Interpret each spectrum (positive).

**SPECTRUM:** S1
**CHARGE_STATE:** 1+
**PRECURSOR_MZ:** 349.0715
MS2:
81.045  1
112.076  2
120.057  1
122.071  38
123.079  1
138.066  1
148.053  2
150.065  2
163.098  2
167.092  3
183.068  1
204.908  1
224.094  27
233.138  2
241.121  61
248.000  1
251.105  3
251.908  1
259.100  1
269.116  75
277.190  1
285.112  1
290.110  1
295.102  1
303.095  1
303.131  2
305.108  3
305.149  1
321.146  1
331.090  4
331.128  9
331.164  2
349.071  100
Mass differences fit SO3 to 269.116. By mass alone: 122.071 C6H8N3+. No confident formula. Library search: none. tR 1.3 min.

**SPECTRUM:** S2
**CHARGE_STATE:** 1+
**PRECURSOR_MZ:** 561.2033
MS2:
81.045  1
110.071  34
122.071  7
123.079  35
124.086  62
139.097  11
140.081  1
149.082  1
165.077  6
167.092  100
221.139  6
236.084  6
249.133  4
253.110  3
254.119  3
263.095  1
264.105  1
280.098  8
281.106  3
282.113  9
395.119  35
By mass alone: 167.092 C7H11N4O+, 139.097 C6H11N4+, 124.086 C6H10N3+, 122.071 C6H8N3+, 110.071 C5H8N3+. No confident formula. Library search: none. tR 1.4 min.

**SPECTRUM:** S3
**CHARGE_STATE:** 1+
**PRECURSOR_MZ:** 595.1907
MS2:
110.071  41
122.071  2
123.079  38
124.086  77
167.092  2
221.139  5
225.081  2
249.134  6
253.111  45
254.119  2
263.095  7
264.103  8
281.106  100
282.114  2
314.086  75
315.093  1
By mass alone: 124.086 C6H10N3+, 110.071 C5H8N3+. No confident formula. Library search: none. tR 1.5 min.

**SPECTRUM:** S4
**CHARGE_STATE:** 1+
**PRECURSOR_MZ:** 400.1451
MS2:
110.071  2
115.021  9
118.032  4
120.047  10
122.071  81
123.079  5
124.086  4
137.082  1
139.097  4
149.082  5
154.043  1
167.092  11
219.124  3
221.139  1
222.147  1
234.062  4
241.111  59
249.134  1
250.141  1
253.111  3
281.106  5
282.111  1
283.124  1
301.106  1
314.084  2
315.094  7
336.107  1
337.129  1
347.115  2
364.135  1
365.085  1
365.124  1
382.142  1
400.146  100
By mass alone: 167.092 C7H11N4O+, 149.082 C7H9N4+, 124.086 C6H10N3+, 122.071 C6H8N3+. No confident formula. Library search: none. tR 1.6 min.

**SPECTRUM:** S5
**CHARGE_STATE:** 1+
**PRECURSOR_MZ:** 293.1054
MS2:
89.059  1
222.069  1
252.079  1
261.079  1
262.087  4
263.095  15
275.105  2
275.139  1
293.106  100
Mass differences fit CH2O to 263.095. Ranked ion formulas (unconfirmed): C13H17N4O2S+ 0.88. Top candidate: [M+H]+ of C13H16N4O2S. If C13H17N4O2S+: main product ions: 263.095 C12H15N4OS+, 261.079 C12H13N4OS+, 252.079 C11H14N3O2S+, 222.069 C10H12N3OS+. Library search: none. tR 1.6 min.

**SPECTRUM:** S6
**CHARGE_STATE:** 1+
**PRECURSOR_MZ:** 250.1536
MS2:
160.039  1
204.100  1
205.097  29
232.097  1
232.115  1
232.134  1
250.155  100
Ion formula probably C13H20N3O2+. (p = 0.64). tR 1.7 min.
Peaks: 205.097: C11H13N2O2+ (C2H7N lost); 250.155: precursor

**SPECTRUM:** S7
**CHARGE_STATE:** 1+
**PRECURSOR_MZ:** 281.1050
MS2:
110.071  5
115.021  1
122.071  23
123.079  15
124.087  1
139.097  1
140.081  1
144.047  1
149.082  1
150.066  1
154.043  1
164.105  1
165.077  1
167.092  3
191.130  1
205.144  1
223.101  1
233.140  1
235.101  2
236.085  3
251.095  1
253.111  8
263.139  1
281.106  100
Mass differences fit CO to 253.111, CH3NO to 236.085, CH2O2 to 235.101. Ranked ion formulas (unconfirmed): C12H17N4O2S+ 0.76. Top candidate: [M+H]+ of C12H16N4O2S. If C12H17N4O2S+: peaks explained: 253.111 C11H17N4OS+, 251.095 C11H15N4OS+, 236.085 C11H14N3OS+, 235.101 C11H15N4S+, 167.092 C7H11N4O+, 154.043 C6H8N3S+, 149.082 C7H9N4+, 139.097 C6H11N4+, 122.071 C6H8N3+, 110.071 C5H8N3+. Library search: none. tR 1.7 min.

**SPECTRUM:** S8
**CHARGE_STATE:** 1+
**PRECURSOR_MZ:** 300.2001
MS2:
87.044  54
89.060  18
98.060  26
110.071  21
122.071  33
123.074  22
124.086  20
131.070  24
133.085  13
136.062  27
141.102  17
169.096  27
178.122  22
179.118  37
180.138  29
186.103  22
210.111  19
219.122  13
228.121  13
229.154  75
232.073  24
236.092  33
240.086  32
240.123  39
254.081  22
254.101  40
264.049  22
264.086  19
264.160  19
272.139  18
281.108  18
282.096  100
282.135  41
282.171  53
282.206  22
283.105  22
By mass alone: 98.060 C5H8NO+, 89.060 C4H9O2+, 87.044 C4H7O2+. No confident formula. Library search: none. tR 1.7 min.

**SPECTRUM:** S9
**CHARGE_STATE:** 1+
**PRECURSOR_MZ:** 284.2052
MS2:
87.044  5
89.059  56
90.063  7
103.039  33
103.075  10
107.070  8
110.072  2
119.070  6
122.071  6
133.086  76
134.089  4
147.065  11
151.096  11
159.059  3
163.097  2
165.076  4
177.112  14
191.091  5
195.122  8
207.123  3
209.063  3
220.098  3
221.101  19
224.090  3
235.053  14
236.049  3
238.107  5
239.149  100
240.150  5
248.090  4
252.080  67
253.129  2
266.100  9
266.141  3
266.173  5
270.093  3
C12H30NO6+; most likely C12H26O6 as [M+NH4]+. No structure assigned. (p = 0.78). tR 1.7 min.
Peaks: 87.044: C4H7O2+; 89.059: C4H9O2+; 103.039: C4H7O3+; 103.075: C5H11O2+; 107.070: C4H11O3+; 119.070: C5H11O3+; 133.086: C6H13O3+; 147.065: C6H11O4+; 151.096: C6H15O4+; 195.122: C8H19O5+ (C4H11NO lost); 239.149: C10H23O6+ (C2H7N lost)

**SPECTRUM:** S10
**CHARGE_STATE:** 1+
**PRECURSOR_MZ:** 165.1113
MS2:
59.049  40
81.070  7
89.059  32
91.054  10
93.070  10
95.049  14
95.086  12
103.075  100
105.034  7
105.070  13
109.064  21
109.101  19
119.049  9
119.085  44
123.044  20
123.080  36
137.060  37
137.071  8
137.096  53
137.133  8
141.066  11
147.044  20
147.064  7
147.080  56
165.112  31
Tentatively Triethylene glycol monomethyl ether, COCCOCCOCCO (C7H16O4, [M+H]+). tR 1.9 min.

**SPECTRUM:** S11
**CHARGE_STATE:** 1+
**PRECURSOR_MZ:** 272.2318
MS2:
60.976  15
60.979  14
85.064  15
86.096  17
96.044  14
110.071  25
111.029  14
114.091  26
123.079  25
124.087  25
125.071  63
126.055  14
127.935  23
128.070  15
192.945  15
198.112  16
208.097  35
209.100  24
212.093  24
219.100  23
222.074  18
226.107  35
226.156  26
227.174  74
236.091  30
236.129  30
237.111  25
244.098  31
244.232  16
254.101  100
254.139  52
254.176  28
Mass differences fit C2H7N to 227.174. By mass alone: 128.070 C6H10NO2+, 114.091 C6H12NO+, 86.096 C5H12N+, 85.064 C5H9O+. No confident formula. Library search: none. tR 2.0 min.

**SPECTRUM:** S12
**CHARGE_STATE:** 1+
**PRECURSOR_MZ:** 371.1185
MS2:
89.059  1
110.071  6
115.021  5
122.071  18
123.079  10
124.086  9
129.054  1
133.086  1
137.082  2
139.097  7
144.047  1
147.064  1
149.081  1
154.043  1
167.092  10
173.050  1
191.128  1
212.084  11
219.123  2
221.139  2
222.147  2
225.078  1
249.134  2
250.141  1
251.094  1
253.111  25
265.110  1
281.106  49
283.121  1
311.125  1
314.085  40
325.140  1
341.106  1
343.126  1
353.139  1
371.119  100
By mass alone: 167.092 C7H11N4O+, 139.097 C6H11N4+, 124.086 C6H10N3+, 122.071 C6H8N3+, 110.071 C5H8N3+. Ranked ion formulas (unconfirmed): C15H23N4O3S2+ 0.15. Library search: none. tR 2.0 min.

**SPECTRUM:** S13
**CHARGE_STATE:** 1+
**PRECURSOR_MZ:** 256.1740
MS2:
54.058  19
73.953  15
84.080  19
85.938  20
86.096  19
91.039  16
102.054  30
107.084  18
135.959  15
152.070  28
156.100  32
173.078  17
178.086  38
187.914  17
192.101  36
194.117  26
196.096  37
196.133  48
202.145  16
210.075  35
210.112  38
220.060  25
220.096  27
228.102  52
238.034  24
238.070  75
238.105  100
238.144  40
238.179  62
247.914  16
Ion formula probably C10H26NO6+. Another ion of the same compound would help confirm this. tR 2.0 min.

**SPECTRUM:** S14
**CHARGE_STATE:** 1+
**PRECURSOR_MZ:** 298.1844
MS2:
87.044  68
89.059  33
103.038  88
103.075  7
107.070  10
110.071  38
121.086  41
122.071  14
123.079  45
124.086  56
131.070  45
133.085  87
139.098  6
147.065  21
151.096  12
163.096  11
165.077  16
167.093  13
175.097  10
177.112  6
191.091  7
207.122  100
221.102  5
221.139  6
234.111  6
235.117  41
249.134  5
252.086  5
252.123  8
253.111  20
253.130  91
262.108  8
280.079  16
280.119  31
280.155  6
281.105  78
C12H28NO7+; most likely C12H24O7 as [M+NH4]+. No structure assigned. (p = 0.76). tR 2.4 min.
Peaks: 87.044: C4H7O2+; 89.059: C4H9O2+; 103.038: C4H7O3+; 103.075: C5H11O2+; 107.070: C4H11O3+; 121.086: C5H13O3+; 131.070: C6H11O3+; 133.085: C6H13O3+; 147.065: C6H11O4+; 151.096: C6H15O4+; 163.096: C7H15O4+; 177.112: C8H17O4+; 207.122: C9H19O5+ (C3H9NO2 lost); 221.102: C9H17O6+ (C3H11NO lost); 235.117: C10H19O6+ (C2H9NO lost)
Chance of each structure for C12H24O7 [M+NH4]+: CCOC(=O)COCCOCCOCCOCCO, p=26%; none of these, p=74%

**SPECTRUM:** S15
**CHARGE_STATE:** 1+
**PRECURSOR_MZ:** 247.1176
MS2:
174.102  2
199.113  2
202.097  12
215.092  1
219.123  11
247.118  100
C12H15N4O2+; most likely C12H14N4O2 as [M+H]+. No structure assigned. (p = 0.75). tR 2.4 min.
Peaks: 174.102: C10H12N3+ (C2H3NO2 lost); 202.097: C11H12N3O+ (CH3NO lost); 215.092: C11H11N4O+ (CH4O lost); 219.123: C11H15N4O+ (CO lost); 247.118: precursor

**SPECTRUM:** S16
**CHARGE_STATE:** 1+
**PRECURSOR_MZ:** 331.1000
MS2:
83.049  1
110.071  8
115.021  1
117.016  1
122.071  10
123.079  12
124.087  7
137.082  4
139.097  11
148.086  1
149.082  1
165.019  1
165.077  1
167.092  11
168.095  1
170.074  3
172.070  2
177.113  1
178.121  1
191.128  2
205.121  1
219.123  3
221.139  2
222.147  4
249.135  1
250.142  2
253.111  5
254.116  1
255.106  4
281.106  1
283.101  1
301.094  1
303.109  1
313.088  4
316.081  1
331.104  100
By mass alone: 167.092 C7H11N4O+, 149.082 C7H9N4+, 148.086 C8H10N3+, 139.097 C6H11N4+, 137.082 C6H9N4+, 124.087 C6H10N3+, 122.071 C6H8N3+, 110.071 C5H8N3+, 83.049 C5H7O+. Ranked ion formulas (unconfirmed): C8H20N4O8P+ 0.14. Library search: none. tR 2.5 min.

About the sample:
Source given for the study: environmental samples
Acquired on: LTQ Orbitrap Elite
Material: bulk seawater dissolved organic matter
Extract: solid phase extraction, PPL 200 mg
Title: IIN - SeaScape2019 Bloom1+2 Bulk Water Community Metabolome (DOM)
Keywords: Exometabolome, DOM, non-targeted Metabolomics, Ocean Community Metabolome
